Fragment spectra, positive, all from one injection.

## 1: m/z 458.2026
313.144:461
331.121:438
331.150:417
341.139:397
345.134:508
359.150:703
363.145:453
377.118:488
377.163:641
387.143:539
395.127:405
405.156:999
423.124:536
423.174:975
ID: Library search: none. No confident formula. tR 4.7 min.

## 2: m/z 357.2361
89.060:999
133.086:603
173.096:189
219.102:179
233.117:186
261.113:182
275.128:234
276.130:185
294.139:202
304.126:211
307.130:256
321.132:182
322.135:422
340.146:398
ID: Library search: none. No confident formula. Fragments with one fitting formula: 133.086 C6H13O3+, 89.060 C4H9O2+. Possible markers: 133.086 (polyethylene glycol unit), 89.060 (polyethylene glycol unit). tR 4.8 min.

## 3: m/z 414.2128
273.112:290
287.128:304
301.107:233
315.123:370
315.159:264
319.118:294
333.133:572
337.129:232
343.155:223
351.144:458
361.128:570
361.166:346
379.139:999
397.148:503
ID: Ion C20H32NO8+, likely [M+NH4]+ of C20H28O8; structure open. tR 4.8 min.

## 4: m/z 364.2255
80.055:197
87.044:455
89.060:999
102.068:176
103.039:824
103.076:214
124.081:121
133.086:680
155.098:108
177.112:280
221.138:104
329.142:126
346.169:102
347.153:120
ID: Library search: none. No confident formula. Fragments with one fitting formula: 133.086 C6H13O3+, 103.076 C5H11O2+, 103.039 C4H7O3+, 89.060 C4H9O2+, 87.044 C4H7O2+. Possible markers: 133.086 (polyethylene glycol unit), 89.060 (polyethylene glycol unit). tR 4.8 min.

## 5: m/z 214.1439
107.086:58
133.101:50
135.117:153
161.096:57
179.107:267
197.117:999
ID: [M+NH4]+ of C11H16O3, probably Loliolide, CC1(C)CC(O)CC2(C)OC(=O)C=C12. tR 4.8 min.
Structure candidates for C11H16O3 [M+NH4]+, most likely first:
Loliolide, CC1(C)CC(O)CC2(C)OC(=O)C=C12, p=0.77
8-hydroxy-5,5-dimethyl-4-oxatricyclo[5.2.1.02,6]decan-3-one, CC1(C)OC(=O)C2C3CC(O)C(C3)C21, p=0.07
something else, p=0.16

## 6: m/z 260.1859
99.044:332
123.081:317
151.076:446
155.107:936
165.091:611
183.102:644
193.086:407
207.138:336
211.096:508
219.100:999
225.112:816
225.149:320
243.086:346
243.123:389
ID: Ion formula C13H26NO4+; adduct and structure open. This scan alone may not settle the call. tR 4.9 min.

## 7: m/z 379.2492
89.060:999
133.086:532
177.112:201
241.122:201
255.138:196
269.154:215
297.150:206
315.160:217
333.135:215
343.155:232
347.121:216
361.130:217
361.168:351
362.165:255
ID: Tentative composition C22H35O5+. tR 4.9 min.

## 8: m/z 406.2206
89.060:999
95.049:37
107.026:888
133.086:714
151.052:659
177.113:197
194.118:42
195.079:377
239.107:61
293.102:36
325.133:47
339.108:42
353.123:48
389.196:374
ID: Tentatively OCCOCCOCCOCCOCCOCCOCCOCCCl (C16H33ClO8, [M+NH4]+). Likely class: Organooxygen compounds. tR 4.9 min.
Structure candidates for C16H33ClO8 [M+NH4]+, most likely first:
OCCOCCOCCOCCOCCOCCOCCOCCCl, p=0.67
something else, p=0.33

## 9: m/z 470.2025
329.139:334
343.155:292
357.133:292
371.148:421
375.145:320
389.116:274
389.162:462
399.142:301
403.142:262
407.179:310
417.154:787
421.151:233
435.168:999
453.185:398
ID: Ion formula C22H32NO10+; adduct and structure open. tR 4.9 min.

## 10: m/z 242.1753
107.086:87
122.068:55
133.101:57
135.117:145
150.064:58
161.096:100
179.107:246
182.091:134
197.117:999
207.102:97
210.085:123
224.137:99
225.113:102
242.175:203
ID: Tentative composition C13H24NO3+. tR 4.9 min.

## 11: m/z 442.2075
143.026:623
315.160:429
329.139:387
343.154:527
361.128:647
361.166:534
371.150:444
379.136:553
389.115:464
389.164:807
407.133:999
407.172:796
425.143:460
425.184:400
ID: Ion formula C21H32NO9+; adduct and structure open. tR 4.9 min.

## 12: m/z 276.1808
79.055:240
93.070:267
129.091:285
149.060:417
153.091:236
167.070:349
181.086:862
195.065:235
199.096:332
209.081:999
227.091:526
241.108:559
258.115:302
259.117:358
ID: Tentative composition C13H26NO5+. The call may need more than this one scan. tR 5.0 min.

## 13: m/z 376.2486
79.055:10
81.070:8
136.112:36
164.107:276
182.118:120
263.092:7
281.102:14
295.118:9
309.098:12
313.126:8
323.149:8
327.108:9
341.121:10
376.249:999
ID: Ion C22H34NO4+, likely [M+H]+ of C22H33NO4; structure open. tR 5.0 min.

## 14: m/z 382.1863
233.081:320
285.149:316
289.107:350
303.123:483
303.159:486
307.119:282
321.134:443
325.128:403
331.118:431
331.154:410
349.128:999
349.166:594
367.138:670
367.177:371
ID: Tentative composition C19H28NO7+. tR 5.0 min.

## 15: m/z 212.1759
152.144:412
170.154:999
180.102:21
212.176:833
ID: Ion C11H22N3O+, likely [M+H]+ of C11H21N3O; structure open. tR 5.1 min.

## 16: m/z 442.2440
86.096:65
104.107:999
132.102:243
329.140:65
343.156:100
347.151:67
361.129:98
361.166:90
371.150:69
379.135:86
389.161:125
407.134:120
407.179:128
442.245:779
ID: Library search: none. No confident formula. Fragments with one fitting formula: 132.102 C6H14NO2+, 104.107 C5H14NO+, 86.096 C5H12N+. Possible markers: 104.107 (choline). tR 5.1 min.

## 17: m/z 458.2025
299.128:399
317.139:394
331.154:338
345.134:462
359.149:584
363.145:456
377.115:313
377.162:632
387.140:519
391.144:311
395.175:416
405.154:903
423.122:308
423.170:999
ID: Ion C21H32NO10+, likely [M+NH4]+ of C21H28O10; structure open. tR 5.1 min.

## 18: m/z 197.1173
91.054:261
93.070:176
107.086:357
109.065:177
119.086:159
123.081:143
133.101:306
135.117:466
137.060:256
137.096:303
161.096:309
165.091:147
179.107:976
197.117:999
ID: [M+H]+ of C11H16O3; probably Loliolide, CC1(C)CC(O)CC2(C)OC(=O)C=C12 or a near isomer. Likely class: Benzofurans. tR 5.1 min.
Structure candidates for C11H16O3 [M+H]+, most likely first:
Loliolide, CC1(C)CC(O)CC2(C)OC(=O)C=C12, p=0.41
something else, p=0.59

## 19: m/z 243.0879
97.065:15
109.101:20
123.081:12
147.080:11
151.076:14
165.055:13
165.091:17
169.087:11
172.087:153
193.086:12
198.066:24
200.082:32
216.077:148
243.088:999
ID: [M+H]+ of C12H10N4O2; probably lumichrome, Cc1cc2nc3[nH]c(=O)[nH]c(=O)c3nc2cc1C or a near isomer. Likely class: Pteridines and derivatives. tR 5.1 min.

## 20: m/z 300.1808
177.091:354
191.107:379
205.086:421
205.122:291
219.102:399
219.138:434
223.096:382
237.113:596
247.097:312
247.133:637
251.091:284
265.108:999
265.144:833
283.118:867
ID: Ion formula C15H26NO5+; adduct and structure open. tR 5.1 min.

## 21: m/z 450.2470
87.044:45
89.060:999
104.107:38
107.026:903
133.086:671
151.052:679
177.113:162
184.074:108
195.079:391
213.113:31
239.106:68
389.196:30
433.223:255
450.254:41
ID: [M+NH4]+ of C18H37ClO9, probably OCCOCCOCCOCCOCCOCCOCCOCCOCCCl. Likely class: Organooxygen compounds. tR 5.1 min.
Structure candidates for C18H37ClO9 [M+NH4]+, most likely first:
OCCOCCOCCOCCOCCOCCOCCOCCOCCCl, p=0.77
something else, p=0.23

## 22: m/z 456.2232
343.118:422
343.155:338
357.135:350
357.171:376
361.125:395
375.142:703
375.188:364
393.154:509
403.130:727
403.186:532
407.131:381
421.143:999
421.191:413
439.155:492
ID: Ion C22H34NO9+, likely [M+NH4]+ of C22H30O9; structure open. tR 5.2 min.

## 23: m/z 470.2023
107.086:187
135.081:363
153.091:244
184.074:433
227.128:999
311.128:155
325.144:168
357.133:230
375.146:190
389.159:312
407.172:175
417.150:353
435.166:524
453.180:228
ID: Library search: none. Formula candidates: C22H32NO10+ 0.80. If right, neutral C22H28O10, [M+NH4]+. Mass differences fit H2O + NH3 to 435.166. Fragments with one fitting formula: 153.091 C9H13O2+, 135.081 C9H11O+, 107.086 C8H11+. tR 5.2 min.

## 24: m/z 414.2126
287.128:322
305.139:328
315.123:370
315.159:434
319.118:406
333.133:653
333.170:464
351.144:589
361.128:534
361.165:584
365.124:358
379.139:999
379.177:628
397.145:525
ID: Ion C20H32NO8+, likely [M+NH4]+ of C20H28O8; structure open. tR 5.3 min.

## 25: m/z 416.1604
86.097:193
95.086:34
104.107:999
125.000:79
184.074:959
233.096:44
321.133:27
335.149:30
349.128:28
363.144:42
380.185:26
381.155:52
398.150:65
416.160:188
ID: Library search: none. No confident formula. Fragments with one fitting formula: 104.107 C5H14NO+, 86.097 C5H12N+. Possible markers: 104.107 (choline). tR 5.3 min.

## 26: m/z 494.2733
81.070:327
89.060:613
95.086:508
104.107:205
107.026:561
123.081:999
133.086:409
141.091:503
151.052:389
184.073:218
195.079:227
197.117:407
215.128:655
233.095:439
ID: Ion formula C20H45ClNO10+; adduct and structure open. Likely class: Organooxygen compounds. This scan alone may not settle the call. tR 5.3 min.

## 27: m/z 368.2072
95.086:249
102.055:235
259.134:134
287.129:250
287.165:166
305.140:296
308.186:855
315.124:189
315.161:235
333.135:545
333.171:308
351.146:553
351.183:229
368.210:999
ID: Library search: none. No confident formula. Mass differences fit H2O + NH3 to 333.171, C2H4O2 to 308.186. Fragments with one fitting formula: 102.055 C4H8NO2+, 95.086 C7H11+. tR 5.5 min.

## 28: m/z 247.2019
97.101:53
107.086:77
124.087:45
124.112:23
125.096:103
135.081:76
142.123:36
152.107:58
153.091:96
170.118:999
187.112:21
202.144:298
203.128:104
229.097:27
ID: Tentative composition C12H27N2O3+. tR 5.5 min.

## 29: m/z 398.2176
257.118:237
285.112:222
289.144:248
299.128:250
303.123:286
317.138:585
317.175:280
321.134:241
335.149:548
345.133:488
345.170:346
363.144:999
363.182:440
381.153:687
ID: Ion C20H32NO7+, likely [M+NH4]+ of C20H28O7; structure open. tR 5.5 min.

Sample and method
Source given for the study: Ocean Environmental Samples
Instrument: Q Exactive
Study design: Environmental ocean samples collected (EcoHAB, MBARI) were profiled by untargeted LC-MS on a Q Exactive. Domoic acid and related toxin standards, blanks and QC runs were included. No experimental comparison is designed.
Method: Q Exactive
Title: 220420 EcoHABMBARI0421 EnvMetabOrbi
Repository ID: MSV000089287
